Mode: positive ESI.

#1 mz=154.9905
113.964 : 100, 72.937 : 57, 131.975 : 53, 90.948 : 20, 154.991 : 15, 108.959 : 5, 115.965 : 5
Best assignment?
Reads as inorganic or metal-containing ion. Retention 252 s.

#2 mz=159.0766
141.019 : 100, 72.081 : 61 C4H10N+ loss of C2HNO3, 131.082 : 48 C5H11N2O2+ loss of CO, 72.045 : 22 C3H6NO+ loss of C3H5NO2, 102.055 : 17 C4H8NO2+ loss of C2H3NO, 113.024 : 14 C5H5O3+ loss of CH6N2, 117.960 : 14, 85.076 : 13 C4H9N2+ loss of C2H2O3, 90.977 : 13, 118.087 : 11, 114.055 : 10 C5H8NO2+ loss of CH3NO, 101.060 : 9 C5H9O2+ loss of CH2N2O, 116.047 : 8, 116.071 : 7 C5H10NO2+ loss of HNCO, 102.092 : 7, 142.022 : 7, 86.060 : 7 C4H8NO+ loss of C2H3NO2, 58.066 : 6 C3H8N+, 113.071 : 6 C5H9N2O+ loss of CH2O2, 57.034 : 6 C3H5O+, 159.077 : 6 precursor, 135.971 : 6, 114.092 : 6, 76.933 : 5, 56.050 : 5 C3H6N+, 118.065 : 5, 113.964 : 4, 55.055 : 4 C4H7+
What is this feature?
Best ion formula, uncertain: C6H11N2O3+. Retention 254 s.
Ranked candidates for C6H10N2O3 [M+H]+: 5-methyl-6-oxopiperazine-2-carboxylic acid, CC1NCC(C(=O)O)NC1=O: 7%; CC(=N)C(=O)NC(C)C(=O)O (in silico): 6%; CC1NC(C(=O)O)CNC1=O (in silico): 3%; none of these: 84%

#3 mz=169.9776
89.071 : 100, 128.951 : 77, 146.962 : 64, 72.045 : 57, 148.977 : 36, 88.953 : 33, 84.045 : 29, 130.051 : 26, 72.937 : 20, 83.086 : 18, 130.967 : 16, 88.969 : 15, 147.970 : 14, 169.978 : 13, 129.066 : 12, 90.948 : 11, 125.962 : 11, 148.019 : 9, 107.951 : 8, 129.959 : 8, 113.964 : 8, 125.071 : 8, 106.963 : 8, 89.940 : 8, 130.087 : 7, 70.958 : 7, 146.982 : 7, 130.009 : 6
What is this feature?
Reads as inorganic or metal-containing ion. Retention 254 s.

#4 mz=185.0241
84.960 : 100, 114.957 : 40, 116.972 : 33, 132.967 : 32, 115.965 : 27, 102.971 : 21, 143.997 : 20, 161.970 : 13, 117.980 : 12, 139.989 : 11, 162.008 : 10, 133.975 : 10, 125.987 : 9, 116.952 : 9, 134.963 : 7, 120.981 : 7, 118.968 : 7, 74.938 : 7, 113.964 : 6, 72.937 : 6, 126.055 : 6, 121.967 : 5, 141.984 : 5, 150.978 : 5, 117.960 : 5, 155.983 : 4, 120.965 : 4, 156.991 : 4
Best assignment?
Reads as inorganic or metal-containing ion. Retention 255 s.

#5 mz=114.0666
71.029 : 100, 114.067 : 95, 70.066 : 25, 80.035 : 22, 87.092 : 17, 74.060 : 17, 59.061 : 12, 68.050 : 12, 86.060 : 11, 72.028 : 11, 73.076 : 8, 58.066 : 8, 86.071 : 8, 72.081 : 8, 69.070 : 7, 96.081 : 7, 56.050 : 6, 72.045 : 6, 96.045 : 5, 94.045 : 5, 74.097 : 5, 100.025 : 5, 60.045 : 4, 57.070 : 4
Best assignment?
Best ion formula, uncertain: C4H8N3O+. This spectrum alone may not be enough to confirm it. Retention 258 s.

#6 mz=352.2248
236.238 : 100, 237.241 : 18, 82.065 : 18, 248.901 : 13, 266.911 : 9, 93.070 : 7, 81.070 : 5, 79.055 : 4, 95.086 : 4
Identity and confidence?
Composition C16H35NO5P+; not identified further. Much of the strong signal is not assigned to this ion. Retention 258 s.

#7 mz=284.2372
284.238 : 100 precursor, 117.070 : 38 C9H9+, 143.086 : 30 C11H11+, 171.117 : 10 C13H15+, 197.133 : 8 C15H17+ loss of C5H13N, 95.086 : 8 C7H11+, 157.101 : 7 C12H13+, 109.101 : 7 C8H13+, 129.070 : 6 C10H9+, 67.055 : 5 C5H7+, 58.066 : 5 C3H8N+, 144.089 : 4, 69.070 : 4 C5H9+, 81.070 : 4 C6H9+, 123.117 : 3 C9H15+, 118.074 : 3, 185.133 : 3 C14H17+ loss of C6H13N, 141.070 : 3 C11H9+, 131.086 : 3 C10H11+, 183.117 : 3 C14H15+
Identity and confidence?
Likely formula C20H29N ([M+H]+, ion C20H30N+). Retention 260 s.
Ranked candidates for C20H29N [M+H]+: CN(C)CCC=C1c2ccccc2CCC2CCCCC12: 28%; none of these: 72%

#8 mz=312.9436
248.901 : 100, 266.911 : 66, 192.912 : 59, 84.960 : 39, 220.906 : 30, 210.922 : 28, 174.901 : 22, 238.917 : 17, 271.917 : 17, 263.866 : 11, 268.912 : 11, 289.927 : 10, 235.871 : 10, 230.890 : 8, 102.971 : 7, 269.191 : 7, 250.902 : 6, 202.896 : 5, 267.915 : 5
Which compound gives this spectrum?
Reads as inorganic or metal-containing ion. Retention 262 s.

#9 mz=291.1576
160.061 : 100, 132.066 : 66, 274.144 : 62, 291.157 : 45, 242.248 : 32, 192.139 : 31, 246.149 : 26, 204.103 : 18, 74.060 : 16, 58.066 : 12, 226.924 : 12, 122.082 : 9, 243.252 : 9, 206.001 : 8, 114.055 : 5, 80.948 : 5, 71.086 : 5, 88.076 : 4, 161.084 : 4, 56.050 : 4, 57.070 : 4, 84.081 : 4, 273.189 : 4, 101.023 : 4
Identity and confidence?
Best ion formula, uncertain: C15H24NaO4+. This spectrum alone may not be enough to confirm it. Much of the strong signal is not assigned to this ion. Retention 262 s.

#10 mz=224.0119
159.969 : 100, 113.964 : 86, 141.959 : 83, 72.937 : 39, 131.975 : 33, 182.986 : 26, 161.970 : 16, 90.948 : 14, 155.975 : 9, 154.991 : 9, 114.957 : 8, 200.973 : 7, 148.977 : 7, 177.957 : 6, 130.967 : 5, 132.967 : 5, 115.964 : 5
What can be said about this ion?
Reads as inorganic or metal-containing ion. Retention 263 s.

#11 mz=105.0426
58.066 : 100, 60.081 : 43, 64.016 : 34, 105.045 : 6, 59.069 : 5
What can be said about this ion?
Composition C4H6N2Na+; not identified further. This ion alone may not settle the call. Retention 263 s.

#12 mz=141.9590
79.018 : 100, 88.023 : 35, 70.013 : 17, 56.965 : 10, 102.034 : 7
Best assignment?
No annotation. Retention 264 s.

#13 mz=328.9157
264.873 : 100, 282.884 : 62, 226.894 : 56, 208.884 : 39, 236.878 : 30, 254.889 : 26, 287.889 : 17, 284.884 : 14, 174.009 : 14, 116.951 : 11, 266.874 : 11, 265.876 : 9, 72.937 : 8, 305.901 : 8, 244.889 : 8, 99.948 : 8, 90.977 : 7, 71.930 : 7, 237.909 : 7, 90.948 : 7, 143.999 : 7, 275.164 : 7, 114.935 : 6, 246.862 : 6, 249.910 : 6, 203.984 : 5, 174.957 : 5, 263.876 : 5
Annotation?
Reads as inorganic or metal-containing ion. Retention 265 s.

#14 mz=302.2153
165.164 : 100 C12H21+, 189.164 : 64 C14H21+, 109.102 : 43 C8H13+, 95.086 : 40 C7H11+, 81.070 : 39 C6H9+, 207.175 : 36 C14H23O+ loss of C2H9NOS, 133.102 : 23 C10H13+, 285.189 : 18 C16H29O2S+ loss of NH3, 83.086 : 17 C6H11+, 119.086 : 17 C9H11+, 123.117 : 16 C9H15+, 69.070 : 16 C5H9+, 67.055 : 15 C5H7+, 97.101 : 13 C7H13+, 166.167 : 13, 107.086 : 12 C8H11+, 163.148 : 12 C12H19+, 147.117 : 11 C11H15+, 190.168 : 11, 57.070 : 10 C4H9+, 71.086 : 9 C5H11+, 93.070 : 9 C7H9+, 137.097 : 8 C9H13O+, 122.082 : 8, 161.133 : 8 C12H17+, 121.102 : 7 C9H13+, 91.054 : 6 C7H7+, 85.101 : 6 C6H13+
Annotation?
Best ion formula, uncertain: C16H32NO2S+. Retention 265 s.

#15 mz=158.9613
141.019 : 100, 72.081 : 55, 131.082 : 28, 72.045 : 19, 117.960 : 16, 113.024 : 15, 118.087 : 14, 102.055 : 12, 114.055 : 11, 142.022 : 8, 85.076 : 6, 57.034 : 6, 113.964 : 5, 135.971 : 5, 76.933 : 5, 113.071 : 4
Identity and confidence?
Not annotated. Retention 266 s.

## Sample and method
Source: Mus musculus
Instrument: Q Exactive
Preparation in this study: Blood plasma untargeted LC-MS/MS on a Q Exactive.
Sample: time: 10 weeks; material: blood plasma
Data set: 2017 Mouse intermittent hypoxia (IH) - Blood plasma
Keywords: intermittent hypoxia, Blood plasma
